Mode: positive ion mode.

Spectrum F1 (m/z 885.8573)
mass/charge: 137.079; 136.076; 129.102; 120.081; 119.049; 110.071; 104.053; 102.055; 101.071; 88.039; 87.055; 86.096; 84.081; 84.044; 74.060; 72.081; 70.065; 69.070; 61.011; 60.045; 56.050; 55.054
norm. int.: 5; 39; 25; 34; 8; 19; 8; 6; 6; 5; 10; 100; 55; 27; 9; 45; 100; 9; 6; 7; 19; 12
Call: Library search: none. No confident formula. Fragments with one fitting formula: 110.071 C5H8N3+, 102.055 C4H8NO2+, 101.071 C4H9N2O+, 88.039 C3H6NO2+, 87.055 C3H7N2O+, 86.096 C5H12N+, 84.081 C5H10N+, 84.044 C4H6NO+, 74.060 C3H8NO+, 72.081 C4H10N+, 70.065 C4H8N+, 69.070 C5H9+, 60.045 C2H6NO+, 56.050 C3H6N+, 55.054 C4H7+. Commonly read as 110.071 (histidine immonium), 86.096 (leucine or isoleucine immonium), 84.081 (lysine or pipecolate immonium), though other structures fit. It comes off at 329 s.

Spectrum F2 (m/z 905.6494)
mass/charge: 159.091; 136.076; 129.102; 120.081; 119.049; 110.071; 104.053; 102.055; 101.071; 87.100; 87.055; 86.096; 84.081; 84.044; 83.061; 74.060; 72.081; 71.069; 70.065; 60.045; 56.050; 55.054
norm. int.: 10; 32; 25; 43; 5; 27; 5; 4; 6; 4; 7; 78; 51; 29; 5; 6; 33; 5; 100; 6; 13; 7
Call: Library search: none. No confident formula. Fragments with one fitting formula: 159.091 C10H11N2+, 110.071 C5H8N3+, 101.071 C4H9N2O+, 87.055 C3H7N2O+, 86.096 C5H12N+, 84.081 C5H10N+, 84.044 C4H6NO+, 74.060 C3H8NO+, 72.081 C4H10N+, 70.065 C4H8N+, 60.045 C2H6NO+, 56.050 C3H6N+, 55.054 C4H7+. Commonly read as 110.071 (histidine immonium), 86.096 (leucine or isoleucine immonium), 84.081 (lysine or pipecolate immonium), though other structures fit. It comes off at 329 s.

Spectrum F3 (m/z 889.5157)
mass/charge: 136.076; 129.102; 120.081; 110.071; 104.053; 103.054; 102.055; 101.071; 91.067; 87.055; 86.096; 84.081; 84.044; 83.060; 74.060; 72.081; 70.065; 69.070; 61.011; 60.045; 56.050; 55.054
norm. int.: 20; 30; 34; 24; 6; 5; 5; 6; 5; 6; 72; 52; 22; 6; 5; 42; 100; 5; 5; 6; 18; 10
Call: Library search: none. No confident formula. Fragments with one fitting formula: 110.071 C5H8N3+, 103.054 C8H7+, 102.055 C4H8NO2+, 101.071 C4H9N2O+, 87.055 C3H7N2O+, 86.096 C5H12N+, 84.081 C5H10N+, 84.044 C4H6NO+, 83.060 C4H7N2+, 74.060 C3H8NO+, 72.081 C4H10N+, 70.065 C4H8N+, 69.070 C5H9+, 60.045 C2H6NO+, 56.050 C3H6N+, 55.054 C4H7+. Commonly read as 110.071 (histidine immonium), 86.096 (leucine or isoleucine immonium), 84.081 (lysine or pipecolate immonium), though other structures fit. It comes off at 331 s.

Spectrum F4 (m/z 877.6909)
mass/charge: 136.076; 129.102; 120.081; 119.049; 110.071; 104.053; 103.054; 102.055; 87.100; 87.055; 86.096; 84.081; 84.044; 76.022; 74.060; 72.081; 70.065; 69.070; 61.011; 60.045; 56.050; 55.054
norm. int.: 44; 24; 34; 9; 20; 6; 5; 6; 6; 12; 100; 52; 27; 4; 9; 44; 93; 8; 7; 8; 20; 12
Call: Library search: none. No confident formula. Fragments with one fitting formula: 110.071 C5H8N3+, 103.054 C8H7+, 102.055 C4H8NO2+, 87.055 C3H7N2O+, 86.096 C5H12N+, 84.081 C5H10N+, 84.044 C4H6NO+, 74.060 C3H8NO+, 72.081 C4H10N+, 70.065 C4H8N+, 69.070 C5H9+, 60.045 C2H6NO+, 56.050 C3H6N+, 55.054 C4H7+. Commonly read as 110.071 (histidine immonium), 86.096 (leucine or isoleucine immonium), 84.081 (lysine or pipecolate immonium), though other structures fit. It comes off at 331 s.

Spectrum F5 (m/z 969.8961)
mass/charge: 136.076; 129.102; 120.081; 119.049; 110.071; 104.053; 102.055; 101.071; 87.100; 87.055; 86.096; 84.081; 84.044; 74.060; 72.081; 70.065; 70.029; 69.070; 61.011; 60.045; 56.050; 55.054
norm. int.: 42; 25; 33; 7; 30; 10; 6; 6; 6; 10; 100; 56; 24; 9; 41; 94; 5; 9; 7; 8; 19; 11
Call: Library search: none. No confident formula. Fragments with one fitting formula: 110.071 C5H8N3+, 102.055 C4H8NO2+, 101.071 C4H9N2O+, 87.055 C3H7N2O+, 86.096 C5H12N+, 84.081 C5H10N+, 84.044 C4H6NO+, 74.060 C3H8NO+, 72.081 C4H10N+, 70.065 C4H8N+, 69.070 C5H9+, 60.045 C2H6NO+, 56.050 C3H6N+, 55.054 C4H7+. Commonly read as 110.071 (histidine immonium), 86.096 (leucine or isoleucine immonium), 84.081 (lysine or pipecolate immonium), though other structures fit. It comes off at 332 s.

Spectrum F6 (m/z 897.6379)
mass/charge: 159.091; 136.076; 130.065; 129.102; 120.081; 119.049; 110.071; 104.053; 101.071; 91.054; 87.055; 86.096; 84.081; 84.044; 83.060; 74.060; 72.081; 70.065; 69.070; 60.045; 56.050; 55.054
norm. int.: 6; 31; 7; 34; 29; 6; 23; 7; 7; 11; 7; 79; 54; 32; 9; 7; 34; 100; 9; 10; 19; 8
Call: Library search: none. No confident formula. Fragments with one fitting formula: 159.091 C10H11N2+, 130.065 C9H8N+, 110.071 C5H8N3+, 101.071 C4H9N2O+, 91.054 C7H7+, 87.055 C3H7N2O+, 86.096 C5H12N+, 84.081 C5H10N+, 84.044 C4H6NO+, 83.060 C4H7N2+, 74.060 C3H8NO+, 72.081 C4H10N+, 70.065 C4H8N+, 69.070 C5H9+, 60.045 C2H6NO+, 56.050 C3H6N+, 55.054 C4H7+. Commonly read as 110.071 (histidine immonium), 86.096 (leucine or isoleucine immonium), 84.081 (lysine or pipecolate immonium), though other structures fit. It comes off at 332 s.

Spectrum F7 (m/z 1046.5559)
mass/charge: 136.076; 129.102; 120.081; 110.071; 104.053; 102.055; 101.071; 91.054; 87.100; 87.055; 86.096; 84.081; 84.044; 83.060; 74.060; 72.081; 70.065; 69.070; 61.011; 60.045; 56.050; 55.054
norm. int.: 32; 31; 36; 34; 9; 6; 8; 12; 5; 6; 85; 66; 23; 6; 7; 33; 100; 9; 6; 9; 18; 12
label: -; -; -; -; -; -; -; C7H7+; -; -; -; -; -; -; -; -; -; C5H9+; -; -; -; C4H7+
Call: Ion formula probably C51H84NO21+. This ion alone may not settle the call. Estimated probability 0.57. It comes off at 333 s.

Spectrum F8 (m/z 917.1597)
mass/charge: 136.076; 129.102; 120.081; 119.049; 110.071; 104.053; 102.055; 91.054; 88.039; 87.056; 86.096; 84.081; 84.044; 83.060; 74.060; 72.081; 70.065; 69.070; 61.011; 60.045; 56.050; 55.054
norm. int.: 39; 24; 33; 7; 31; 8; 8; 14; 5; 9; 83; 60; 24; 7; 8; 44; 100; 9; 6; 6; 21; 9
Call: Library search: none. No confident formula. Fragments with one fitting formula: 110.071 C5H8N3+, 102.055 C4H8NO2+, 91.054 C7H7+, 88.039 C3H6NO2+, 87.056 C3H7N2O+, 86.096 C5H12N+, 84.081 C5H10N+, 84.044 C4H6NO+, 83.060 C4H7N2+, 74.060 C3H8NO+, 72.081 C4H10N+, 70.065 C4H8N+, 69.070 C5H9+, 60.045 C2H6NO+, 56.050 C3H6N+, 55.054 C4H7+. Commonly read as 110.071 (histidine immonium), 86.096 (leucine or isoleucine immonium), 84.081 (lysine or pipecolate immonium), though other structures fit. It comes off at 333 s.

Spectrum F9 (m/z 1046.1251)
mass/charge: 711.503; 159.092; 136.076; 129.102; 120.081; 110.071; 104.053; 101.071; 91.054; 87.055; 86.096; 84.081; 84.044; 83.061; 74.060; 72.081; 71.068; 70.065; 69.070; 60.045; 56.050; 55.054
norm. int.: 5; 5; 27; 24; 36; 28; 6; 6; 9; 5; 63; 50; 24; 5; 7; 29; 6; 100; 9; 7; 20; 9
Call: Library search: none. No confident formula. Fragments with one fitting formula: 110.071 C5H8N3+, 101.071 C4H9N2O+, 91.054 C7H7+, 87.055 C3H7N2O+, 86.096 C5H12N+, 84.081 C5H10N+, 84.044 C4H6NO+, 83.061 C4H7N2+, 74.060 C3H8NO+, 72.081 C4H10N+, 70.065 C4H8N+, 69.070 C5H9+, 60.045 C2H6NO+, 56.050 C3H6N+, 55.054 C4H7+. Commonly read as 110.071 (histidine immonium), 86.096 (leucine or isoleucine immonium), 84.081 (lysine or pipecolate immonium), though other structures fit. It comes off at 333 s.

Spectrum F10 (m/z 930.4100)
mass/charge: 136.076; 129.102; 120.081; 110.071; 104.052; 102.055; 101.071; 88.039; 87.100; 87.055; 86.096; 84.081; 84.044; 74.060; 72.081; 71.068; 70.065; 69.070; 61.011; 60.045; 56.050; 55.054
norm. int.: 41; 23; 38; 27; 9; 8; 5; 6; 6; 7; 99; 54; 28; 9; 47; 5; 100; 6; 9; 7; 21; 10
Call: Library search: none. No confident formula. Fragments with one fitting formula: 110.071 C5H8N3+, 102.055 C4H8NO2+, 101.071 C4H9N2O+, 88.039 C3H6NO2+, 87.055 C3H7N2O+, 86.096 C5H12N+, 84.081 C5H10N+, 84.044 C4H6NO+, 74.060 C3H8NO+, 72.081 C4H10N+, 70.065 C4H8N+, 69.070 C5H9+, 60.045 C2H6NO+, 56.050 C3H6N+, 55.054 C4H7+. Commonly read as 110.071 (histidine immonium), 86.096 (leucine or isoleucine immonium), 84.081 (lysine or pipecolate immonium), though other structures fit. It comes off at 333 s.

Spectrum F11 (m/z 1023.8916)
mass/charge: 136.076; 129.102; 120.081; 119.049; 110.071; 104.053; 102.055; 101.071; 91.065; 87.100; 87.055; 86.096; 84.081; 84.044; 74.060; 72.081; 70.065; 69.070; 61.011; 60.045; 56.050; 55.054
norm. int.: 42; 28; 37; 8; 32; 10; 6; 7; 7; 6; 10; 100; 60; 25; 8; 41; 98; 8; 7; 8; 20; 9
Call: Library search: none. No confident formula. Fragments with one fitting formula: 110.071 C5H8N3+, 102.055 C4H8NO2+, 101.071 C4H9N2O+, 87.055 C3H7N2O+, 86.096 C5H12N+, 84.081 C5H10N+, 84.044 C4H6NO+, 74.060 C3H8NO+, 72.081 C4H10N+, 70.065 C4H8N+, 69.070 C5H9+, 60.045 C2H6NO+, 56.050 C3H6N+, 55.054 C4H7+. Commonly read as 110.071 (histidine immonium), 86.096 (leucine or isoleucine immonium), 84.081 (lysine or pipecolate immonium), though other structures fit. It comes off at 334 s.

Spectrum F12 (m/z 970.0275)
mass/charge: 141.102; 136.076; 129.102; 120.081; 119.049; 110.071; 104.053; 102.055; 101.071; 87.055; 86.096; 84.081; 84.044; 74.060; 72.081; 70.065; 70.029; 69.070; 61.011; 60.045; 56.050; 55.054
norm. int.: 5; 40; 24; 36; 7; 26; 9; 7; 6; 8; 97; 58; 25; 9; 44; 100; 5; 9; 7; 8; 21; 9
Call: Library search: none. No confident formula. Fragments with one fitting formula: 141.102 C7H13N2O+, 110.071 C5H8N3+, 102.055 C4H8NO2+, 101.071 C4H9N2O+, 87.055 C3H7N2O+, 86.096 C5H12N+, 84.081 C5H10N+, 84.044 C4H6NO+, 74.060 C3H8NO+, 72.081 C4H10N+, 70.065 C4H8N+, 70.029 C3H4NO+, 69.070 C5H9+, 60.045 C2H6NO+, 56.050 C3H6N+, 55.054 C4H7+. Commonly read as 110.071 (histidine immonium), 86.096 (leucine or isoleucine immonium), 84.081 (lysine or pipecolate immonium), though other structures fit. It comes off at 334 s.

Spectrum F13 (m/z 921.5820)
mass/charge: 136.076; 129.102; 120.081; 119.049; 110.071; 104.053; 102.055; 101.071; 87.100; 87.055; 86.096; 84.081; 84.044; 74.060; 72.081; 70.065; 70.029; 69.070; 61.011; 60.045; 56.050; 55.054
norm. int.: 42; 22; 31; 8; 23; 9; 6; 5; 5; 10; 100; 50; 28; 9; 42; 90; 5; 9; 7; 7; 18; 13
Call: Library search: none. No confident formula. Fragments with one fitting formula: 110.071 C5H8N3+, 102.055 C4H8NO2+, 87.055 C3H7N2O+, 86.096 C5H12N+, 84.081 C5H10N+, 84.044 C4H6NO+, 74.060 C3H8NO+, 72.081 C4H10N+, 70.065 C4H8N+, 70.029 C3H4NO+, 69.070 C5H9+, 60.045 C2H6NO+, 56.050 C3H6N+, 55.054 C4H7+. Commonly read as 110.071 (histidine immonium), 86.096 (leucine or isoleucine immonium), 84.081 (lysine or pipecolate immonium), though other structures fit. It comes off at 334 s.

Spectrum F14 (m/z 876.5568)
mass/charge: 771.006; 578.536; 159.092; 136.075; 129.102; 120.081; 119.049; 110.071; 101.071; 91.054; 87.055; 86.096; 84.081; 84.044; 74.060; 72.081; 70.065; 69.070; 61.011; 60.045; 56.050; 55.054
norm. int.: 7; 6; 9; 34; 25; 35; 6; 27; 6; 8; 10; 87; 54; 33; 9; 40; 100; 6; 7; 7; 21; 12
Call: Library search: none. No confident formula. Fragments with one fitting formula: 159.092 C10H11N2+, 110.071 C5H8N3+, 101.071 C4H9N2O+, 91.054 C7H7+, 87.055 C3H7N2O+, 86.096 C5H12N+, 84.081 C5H10N+, 84.044 C4H6NO+, 74.060 C3H8NO+, 72.081 C4H10N+, 70.065 C4H8N+, 69.070 C5H9+, 60.045 C2H6NO+, 56.050 C3H6N+, 55.054 C4H7+. Commonly read as 110.071 (histidine immonium), 86.096 (leucine or isoleucine immonium), 84.081 (lysine or pipecolate immonium), though other structures fit. It comes off at 334 s.

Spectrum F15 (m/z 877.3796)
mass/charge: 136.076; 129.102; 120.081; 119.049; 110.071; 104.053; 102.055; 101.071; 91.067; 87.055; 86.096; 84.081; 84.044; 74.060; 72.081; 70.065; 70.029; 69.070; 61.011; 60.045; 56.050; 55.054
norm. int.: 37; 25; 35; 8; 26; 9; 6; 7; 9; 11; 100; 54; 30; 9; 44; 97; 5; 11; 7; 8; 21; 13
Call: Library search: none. No confident formula. Fragments with one fitting formula: 110.071 C5H8N3+, 102.055 C4H8NO2+, 101.071 C4H9N2O+, 87.055 C3H7N2O+, 86.096 C5H12N+, 84.081 C5H10N+, 84.044 C4H6NO+, 74.060 C3H8NO+, 72.081 C4H10N+, 70.065 C4H8N+, 70.029 C3H4NO+, 69.070 C5H9+, 60.045 C2H6NO+, 56.050 C3H6N+, 55.054 C4H7+. Commonly read as 110.071 (histidine immonium), 86.096 (leucine or isoleucine immonium), 84.081 (lysine or pipecolate immonium), though other structures fit. It comes off at 334 s.

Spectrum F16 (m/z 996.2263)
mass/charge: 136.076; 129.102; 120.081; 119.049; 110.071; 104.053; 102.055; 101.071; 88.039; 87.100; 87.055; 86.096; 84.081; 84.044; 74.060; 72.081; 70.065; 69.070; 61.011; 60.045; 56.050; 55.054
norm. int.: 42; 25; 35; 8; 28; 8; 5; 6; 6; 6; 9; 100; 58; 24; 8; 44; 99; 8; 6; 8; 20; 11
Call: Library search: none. No confident formula. Fragments with one fitting formula: 110.071 C5H8N3+, 102.055 C4H8NO2+, 101.071 C4H9N2O+, 88.039 C3H6NO2+, 87.055 C3H7N2O+, 86.096 C5H12N+, 84.081 C5H10N+, 84.044 C4H6NO+, 74.060 C3H8NO+, 72.081 C4H10N+, 70.065 C4H8N+, 69.070 C5H9+, 60.045 C2H6NO+, 56.050 C3H6N+, 55.054 C4H7+. Commonly read as 110.071 (histidine immonium), 86.096 (leucine or isoleucine immonium), 84.081 (lysine or pipecolate immonium), though other structures fit. It comes off at 335 s.

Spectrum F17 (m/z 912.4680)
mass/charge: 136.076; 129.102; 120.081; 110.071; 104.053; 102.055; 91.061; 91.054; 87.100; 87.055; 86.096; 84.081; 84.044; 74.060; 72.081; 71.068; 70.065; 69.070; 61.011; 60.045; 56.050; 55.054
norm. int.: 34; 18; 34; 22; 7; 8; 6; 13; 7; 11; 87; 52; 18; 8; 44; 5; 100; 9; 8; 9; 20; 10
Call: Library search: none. No confident formula. Fragments with one fitting formula: 110.071 C5H8N3+, 102.055 C4H8NO2+, 91.054 C7H7+, 87.055 C3H7N2O+, 86.096 C5H12N+, 84.081 C5H10N+, 84.044 C4H6NO+, 74.060 C3H8NO+, 72.081 C4H10N+, 70.065 C4H8N+, 69.070 C5H9+, 60.045 C2H6NO+, 56.050 C3H6N+, 55.054 C4H7+. Commonly read as 110.071 (histidine immonium), 86.096 (leucine or isoleucine immonium), 84.081 (lysine or pipecolate immonium), though other structures fit. It comes off at 336 s.

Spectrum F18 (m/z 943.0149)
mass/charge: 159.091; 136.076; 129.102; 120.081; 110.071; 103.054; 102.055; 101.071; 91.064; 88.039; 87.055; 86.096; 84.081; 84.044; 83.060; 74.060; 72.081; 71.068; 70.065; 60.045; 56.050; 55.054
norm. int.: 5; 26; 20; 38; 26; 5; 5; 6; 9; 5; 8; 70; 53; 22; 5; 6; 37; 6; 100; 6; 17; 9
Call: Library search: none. No confident formula. Fragments with one fitting formula: 110.071 C5H8N3+, 103.054 C8H7+, 102.055 C4H8NO2+, 101.071 C4H9N2O+, 88.039 C3H6NO2+, 87.055 C3H7N2O+, 86.096 C5H12N+, 84.081 C5H10N+, 84.044 C4H6NO+, 74.060 C3H8NO+, 72.081 C4H10N+, 70.065 C4H8N+, 60.045 C2H6NO+, 56.050 C3H6N+, 55.054 C4H7+. Commonly read as 110.071 (histidine immonium), 86.096 (leucine or isoleucine immonium), 84.081 (lysine or pipecolate immonium), though other structures fit. It comes off at 336 s.

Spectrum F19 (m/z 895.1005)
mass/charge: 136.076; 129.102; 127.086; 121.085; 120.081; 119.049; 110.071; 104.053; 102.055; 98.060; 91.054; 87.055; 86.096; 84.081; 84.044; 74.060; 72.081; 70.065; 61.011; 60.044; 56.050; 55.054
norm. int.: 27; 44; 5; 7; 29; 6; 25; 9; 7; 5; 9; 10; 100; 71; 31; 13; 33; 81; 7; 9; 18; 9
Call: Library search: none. No confident formula. Fragments with one fitting formula: 110.071 C5H8N3+, 102.055 C4H8NO2+, 91.054 C7H7+, 87.055 C3H7N2O+, 86.096 C5H12N+, 84.081 C5H10N+, 84.044 C4H6NO+, 74.060 C3H8NO+, 72.081 C4H10N+, 70.065 C4H8N+, 60.044 C2H6NO+, 56.050 C3H6N+, 55.054 C4H7+. Commonly read as 110.071 (histidine immonium), 86.096 (leucine or isoleucine immonium), 84.081 (lysine or pipecolate immonium), though other structures fit. It comes off at 336 s.

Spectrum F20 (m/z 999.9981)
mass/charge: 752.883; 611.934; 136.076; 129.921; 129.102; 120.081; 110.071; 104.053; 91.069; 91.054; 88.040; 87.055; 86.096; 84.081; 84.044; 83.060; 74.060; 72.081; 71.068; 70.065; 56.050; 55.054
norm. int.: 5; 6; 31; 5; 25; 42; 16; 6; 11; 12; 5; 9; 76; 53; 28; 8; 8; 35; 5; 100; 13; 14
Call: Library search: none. No confident formula. Fragments with one fitting formula: 110.071 C5H8N3+, 91.054 C7H7+, 88.040 C3H6NO2+, 87.055 C3H7N2O+, 86.096 C5H12N+, 84.081 C5H10N+, 84.044 C4H6NO+, 83.060 C4H7N2+, 74.060 C3H8NO+, 72.081 C4H10N+, 70.065 C4H8N+, 56.050 C3H6N+, 55.054 C4H7+. Commonly read as 110.071 (histidine immonium), 86.096 (leucine or isoleucine immonium), 84.081 (lysine or pipecolate immonium), though other structures fit. It comes off at 337 s.

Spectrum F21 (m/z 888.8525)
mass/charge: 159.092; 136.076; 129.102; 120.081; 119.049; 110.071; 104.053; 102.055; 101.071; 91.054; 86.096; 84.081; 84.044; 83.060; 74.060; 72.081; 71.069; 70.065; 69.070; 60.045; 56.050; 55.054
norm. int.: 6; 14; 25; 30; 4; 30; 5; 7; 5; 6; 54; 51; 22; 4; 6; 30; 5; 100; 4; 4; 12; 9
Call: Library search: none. No confident formula. Fragments with one fitting formula: 159.092 C10H11N2+, 110.071 C5H8N3+, 102.055 C4H8NO2+, 91.054 C7H7+, 86.096 C5H12N+, 84.081 C5H10N+, 84.044 C4H6NO+, 74.060 C3H8NO+, 72.081 C4H10N+, 70.065 C4H8N+, 56.050 C3H6N+, 55.054 C4H7+. Commonly read as 110.071 (histidine immonium), 86.096 (leucine or isoleucine immonium), 84.081 (lysine or pipecolate immonium), though other structures fit. It comes off at 337 s.

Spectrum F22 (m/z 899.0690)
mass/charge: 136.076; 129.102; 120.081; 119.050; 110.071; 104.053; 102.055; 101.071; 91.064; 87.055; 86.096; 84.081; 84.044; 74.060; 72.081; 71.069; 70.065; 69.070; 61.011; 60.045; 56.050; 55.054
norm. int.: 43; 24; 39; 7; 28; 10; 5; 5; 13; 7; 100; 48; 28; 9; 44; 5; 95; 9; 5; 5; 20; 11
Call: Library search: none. No confident formula. Fragments with one fitting formula: 110.071 C5H8N3+, 101.071 C4H9N2O+, 87.055 C3H7N2O+, 86.096 C5H12N+, 84.081 C5H10N+, 84.044 C4H6NO+, 74.060 C3H8NO+, 72.081 C4H10N+, 70.065 C4H8N+, 69.070 C5H9+, 56.050 C3H6N+, 55.054 C4H7+. Commonly read as 110.071 (histidine immonium), 86.096 (leucine or isoleucine immonium), 84.081 (lysine or pipecolate immonium), though other structures fit. It comes off at 337 s.

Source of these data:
Source: Mus musculus
Mass spectrometer: Q Exactive
Preparation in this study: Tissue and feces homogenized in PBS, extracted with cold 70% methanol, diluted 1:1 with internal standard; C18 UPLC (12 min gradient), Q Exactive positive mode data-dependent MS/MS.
Material: liver
Extract: 70% methanol
Genotype: wild type
Study: BAAT knockout mouse metabolome
Keywords: Mouse, bile acid, BAAT
Accession: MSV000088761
